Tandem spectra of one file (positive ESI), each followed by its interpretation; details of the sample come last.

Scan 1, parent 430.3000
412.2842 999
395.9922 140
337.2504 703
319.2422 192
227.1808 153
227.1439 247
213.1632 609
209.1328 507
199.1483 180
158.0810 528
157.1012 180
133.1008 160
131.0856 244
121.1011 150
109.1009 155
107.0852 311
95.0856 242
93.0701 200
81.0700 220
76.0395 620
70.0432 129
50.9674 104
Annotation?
By mass alone: 158.0810 C7H12NO3+, 157.1012 C12H13+, 133.1008 C10H13+, 131.0856 C10H11+, 121.1011 C9H13+, 109.1009 C8H13+, 107.0852 C8H11+, 95.0856 C7H11+, 93.0701 C7H9+, 81.0700 C6H9+, 76.0395 C2H6NO2+. Formula: undetermined. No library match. RT 269 s.

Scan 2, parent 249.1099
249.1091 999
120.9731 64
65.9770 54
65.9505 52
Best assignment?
Best ion formula, uncertain: C12H18NaO4+. Another ion of the same compound would help confirm this. RT 162 s.

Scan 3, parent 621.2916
452.2196 318
436.2233 322 C25H30N3O4+ (C8H11NO4 lost)
391.8609 72
339.1350 516
338.1262 135 C19H18N2O4+•
337.1178 384 C19H17N2O4+
313.1531 348
312.1458 281 C18H20N2O3+•
311.1376 999
297.1237 306 C17H17N2O3+
287.1390 164 C16H19N2O3+
279.1130 87 C17H15N2O2+
273.1588 82 C16H21N2O2+
257.8932 68
210.9347 69
166.0864 630 C9H12NO2+
164.0707 493 C9H10NO2+
161.0015 71
148.0756 306 C9H10NO+
140.0700 282 C7H10NO2+
130.9337 74
124.0757 131 C7H10NO+
54.9287 54
What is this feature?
Ion C33H41N4O8+, likely [M+H]+ of C33H40N4O8; structure open. Confidence 0.94. RT 222 s.

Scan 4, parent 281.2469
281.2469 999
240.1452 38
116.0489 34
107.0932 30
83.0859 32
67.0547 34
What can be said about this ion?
Best ion formula, uncertain: C18H33O2+. RT 409 s.

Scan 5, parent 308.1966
308.1953 126 C16H26N3O3+ precursor
187.0955 62
176.0707 276 C10H10NO2+ (C6H16N2O lost)
171.1489 95 C9H19N2O+ (C7H7NO2 lost)
145.1666 58
84.0808 999 C5H10N+
What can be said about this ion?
Ion C16H26N3O3+, likely [M+H]+ of C16H25N3O3; structure open. Confidence 0.80. RT 128 s.

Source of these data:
Sample origin: Rattus norvegicus
Acquired on: Q Exactive
Study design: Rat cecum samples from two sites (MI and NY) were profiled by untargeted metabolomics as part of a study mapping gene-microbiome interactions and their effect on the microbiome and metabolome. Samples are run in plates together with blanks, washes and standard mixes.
Material: cecum
Method: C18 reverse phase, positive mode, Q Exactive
Extract: 50% MeOH
Setting: site MI
Title: CMI - SEED - Cecum Metabolomics
